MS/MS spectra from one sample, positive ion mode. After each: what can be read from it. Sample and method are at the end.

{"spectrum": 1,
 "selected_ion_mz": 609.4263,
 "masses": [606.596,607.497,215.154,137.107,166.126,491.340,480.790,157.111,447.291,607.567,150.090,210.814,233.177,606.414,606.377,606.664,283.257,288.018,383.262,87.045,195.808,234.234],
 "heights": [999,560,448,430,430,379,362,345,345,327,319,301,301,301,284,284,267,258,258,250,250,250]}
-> Small ions: 137.107 C8H13N2+. Formula: undetermined. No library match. tR 9.0 min.

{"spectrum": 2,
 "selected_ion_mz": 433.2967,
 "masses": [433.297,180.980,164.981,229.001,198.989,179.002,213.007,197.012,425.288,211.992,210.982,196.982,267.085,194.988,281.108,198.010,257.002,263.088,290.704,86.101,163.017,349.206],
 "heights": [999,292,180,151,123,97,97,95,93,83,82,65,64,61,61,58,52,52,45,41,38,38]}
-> Formula: undetermined. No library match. tR 8.6 min.

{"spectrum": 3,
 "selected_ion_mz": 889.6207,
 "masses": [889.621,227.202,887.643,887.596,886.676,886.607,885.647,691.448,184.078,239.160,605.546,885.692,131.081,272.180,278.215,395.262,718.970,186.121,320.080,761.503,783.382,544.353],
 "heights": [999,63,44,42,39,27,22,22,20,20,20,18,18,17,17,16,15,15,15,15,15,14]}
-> Best ion formula, uncertain: C46H90NaO14+. This scan alone may not settle the call. tR 8.7 min.

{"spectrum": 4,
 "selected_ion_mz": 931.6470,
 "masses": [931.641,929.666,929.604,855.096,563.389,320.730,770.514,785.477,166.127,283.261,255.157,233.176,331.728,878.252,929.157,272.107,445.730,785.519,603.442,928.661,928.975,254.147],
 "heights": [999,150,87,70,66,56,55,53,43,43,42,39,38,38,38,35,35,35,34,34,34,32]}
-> Formula: undetermined. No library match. tR 9.2 min.

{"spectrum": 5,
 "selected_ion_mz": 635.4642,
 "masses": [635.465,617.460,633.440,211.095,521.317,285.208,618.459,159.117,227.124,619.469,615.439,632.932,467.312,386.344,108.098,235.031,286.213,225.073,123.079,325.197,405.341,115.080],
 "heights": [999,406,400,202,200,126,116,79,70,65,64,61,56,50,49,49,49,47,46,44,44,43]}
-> Best ion formula, uncertain: C41H63O5+. This scan alone may not settle the call. tR 8.8 min.

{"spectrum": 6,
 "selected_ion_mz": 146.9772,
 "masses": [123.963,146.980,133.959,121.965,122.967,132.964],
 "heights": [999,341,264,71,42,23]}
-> Reads as inorganic or metal-containing ion. (p = 0.80). tR 9.3 min.

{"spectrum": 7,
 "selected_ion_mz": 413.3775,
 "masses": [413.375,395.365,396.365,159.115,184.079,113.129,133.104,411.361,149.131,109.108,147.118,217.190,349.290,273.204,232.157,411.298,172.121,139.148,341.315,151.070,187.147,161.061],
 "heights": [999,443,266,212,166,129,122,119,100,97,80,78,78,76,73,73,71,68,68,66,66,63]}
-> The ion is C29H49O+. tR 8.9 min.

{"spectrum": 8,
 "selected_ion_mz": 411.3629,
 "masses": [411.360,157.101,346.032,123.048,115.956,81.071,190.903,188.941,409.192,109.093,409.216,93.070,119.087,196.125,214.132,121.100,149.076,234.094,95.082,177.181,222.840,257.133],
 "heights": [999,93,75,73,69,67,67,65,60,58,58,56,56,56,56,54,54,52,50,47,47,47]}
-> Best ion formula, uncertain: C29H47O+. This scan alone may not settle the call. tR 9.6 min.

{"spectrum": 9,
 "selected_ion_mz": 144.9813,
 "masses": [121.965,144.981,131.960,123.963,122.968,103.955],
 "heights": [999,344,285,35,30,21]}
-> Reads as inorganic or metal-containing ion. (p = 0.80). tR 8.8 min.

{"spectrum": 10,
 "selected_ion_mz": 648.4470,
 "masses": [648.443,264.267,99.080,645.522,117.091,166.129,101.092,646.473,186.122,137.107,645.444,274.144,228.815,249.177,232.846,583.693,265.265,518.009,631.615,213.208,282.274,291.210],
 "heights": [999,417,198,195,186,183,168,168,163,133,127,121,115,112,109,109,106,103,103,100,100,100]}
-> Best ion formula, uncertain: C37H62NO8+. tR 9.3 min.

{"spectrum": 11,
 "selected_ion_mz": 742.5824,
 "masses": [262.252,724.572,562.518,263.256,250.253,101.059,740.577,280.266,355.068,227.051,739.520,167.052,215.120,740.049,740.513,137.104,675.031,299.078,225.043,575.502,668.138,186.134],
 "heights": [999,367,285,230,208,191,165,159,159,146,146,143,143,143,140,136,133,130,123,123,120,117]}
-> Ion C42H80NO9+, likely [M+H]+ of C42H79NO9; structure open. tR 8.9 min.

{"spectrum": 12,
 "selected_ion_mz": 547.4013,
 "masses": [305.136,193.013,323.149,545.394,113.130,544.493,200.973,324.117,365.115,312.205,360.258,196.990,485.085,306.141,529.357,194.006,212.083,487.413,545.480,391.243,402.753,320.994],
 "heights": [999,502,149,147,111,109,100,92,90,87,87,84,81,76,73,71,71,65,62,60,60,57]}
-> Best ion formula, uncertain: C33H55O6+. Class: Benzene and substituted derivatives. (p = 0.83). tR 9.6 min.
Structure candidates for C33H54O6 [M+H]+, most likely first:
- 0.30 Tris(2-ethylhexyl)trimellitate, CCCCC(CC)COC(=O)c1ccc(C(=O)OCC(CC)CCCC)c(C(=O)OCC(CC)CCCC)c1
- 0.18 trioctyl benzene-1,2,4-tricarboxylate, CCCCCCCCOC(=O)c1ccc(C(=O)OCCCCCCCC)c(C(=O)OCCCCCCCC)c1
- 0.52 none of these
Peak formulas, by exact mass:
- 193.013 C9H5O5+
- 305.136 C17H21O5+
- 323.149 C17H23O6+

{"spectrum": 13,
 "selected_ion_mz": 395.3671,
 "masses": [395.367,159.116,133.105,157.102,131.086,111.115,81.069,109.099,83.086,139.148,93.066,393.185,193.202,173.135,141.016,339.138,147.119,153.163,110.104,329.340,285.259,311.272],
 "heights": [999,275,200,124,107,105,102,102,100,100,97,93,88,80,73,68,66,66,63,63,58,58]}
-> Best ion formula, uncertain: C29H47+. tR 9.1 min.

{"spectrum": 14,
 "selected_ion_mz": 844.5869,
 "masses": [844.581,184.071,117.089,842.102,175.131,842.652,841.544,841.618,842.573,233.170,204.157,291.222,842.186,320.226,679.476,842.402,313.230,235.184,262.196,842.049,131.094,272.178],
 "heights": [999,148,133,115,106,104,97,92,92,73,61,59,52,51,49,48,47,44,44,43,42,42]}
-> Best ion formula, uncertain: C47H84NNaO8P+. Another ion of the same compound would help confirm this. tR 8.6 min.

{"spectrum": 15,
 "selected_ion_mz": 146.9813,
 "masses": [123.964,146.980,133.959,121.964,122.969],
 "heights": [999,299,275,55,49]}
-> Reads as inorganic or metal-containing ion. (p = 0.80). tR 9.6 min.

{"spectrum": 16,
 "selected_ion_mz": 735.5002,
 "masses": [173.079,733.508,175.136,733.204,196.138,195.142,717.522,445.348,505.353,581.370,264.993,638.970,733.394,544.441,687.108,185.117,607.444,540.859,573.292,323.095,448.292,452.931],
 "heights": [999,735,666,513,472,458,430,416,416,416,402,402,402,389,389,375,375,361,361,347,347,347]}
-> Best ion formula, uncertain: C42H71O10+. This scan alone may not settle the call. tR 9.8 min.

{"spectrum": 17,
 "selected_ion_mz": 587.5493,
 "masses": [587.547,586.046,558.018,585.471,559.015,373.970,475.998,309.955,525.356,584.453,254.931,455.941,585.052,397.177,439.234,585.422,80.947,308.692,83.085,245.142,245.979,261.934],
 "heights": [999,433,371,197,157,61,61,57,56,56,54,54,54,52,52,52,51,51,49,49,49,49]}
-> Best ion formula, uncertain: C36H72N2NaO2+. Another ion of the same compound would help confirm this. Much of the strong signal is not assigned to this ion. tR 8.9 min.

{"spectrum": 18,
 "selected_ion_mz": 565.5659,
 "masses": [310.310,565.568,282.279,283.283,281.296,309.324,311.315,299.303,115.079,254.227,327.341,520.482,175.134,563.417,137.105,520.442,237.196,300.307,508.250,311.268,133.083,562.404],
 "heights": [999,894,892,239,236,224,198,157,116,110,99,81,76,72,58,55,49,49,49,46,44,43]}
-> Formula candidates: C36H73N2O2+ 0.28. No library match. tR 8.8 min.

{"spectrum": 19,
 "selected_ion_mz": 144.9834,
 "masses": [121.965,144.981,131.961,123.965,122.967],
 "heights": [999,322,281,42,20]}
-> Reads as inorganic or metal-containing ion. (p = 0.80). tR 9.0 min.

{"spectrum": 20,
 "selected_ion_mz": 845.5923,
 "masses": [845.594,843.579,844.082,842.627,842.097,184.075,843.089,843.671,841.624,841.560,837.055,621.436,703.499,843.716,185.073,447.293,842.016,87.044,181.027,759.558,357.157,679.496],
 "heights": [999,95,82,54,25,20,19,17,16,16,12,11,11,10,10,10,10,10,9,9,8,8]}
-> Best ion formula, uncertain: C44H86NaO13+. This scan alone may not settle the call. tR 8.7 min.

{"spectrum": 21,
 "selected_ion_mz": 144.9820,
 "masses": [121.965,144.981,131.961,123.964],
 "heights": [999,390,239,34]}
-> Reads as inorganic or metal-containing ion. (p = 0.80). tR 9.6 min.

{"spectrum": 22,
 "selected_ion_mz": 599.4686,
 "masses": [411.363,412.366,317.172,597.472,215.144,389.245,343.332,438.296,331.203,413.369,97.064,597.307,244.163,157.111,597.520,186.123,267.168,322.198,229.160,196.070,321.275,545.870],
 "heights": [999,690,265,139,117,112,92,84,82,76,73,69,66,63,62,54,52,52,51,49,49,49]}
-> The ion is C38H63O5+. This scan alone may not settle the call. tR 9.0 min.
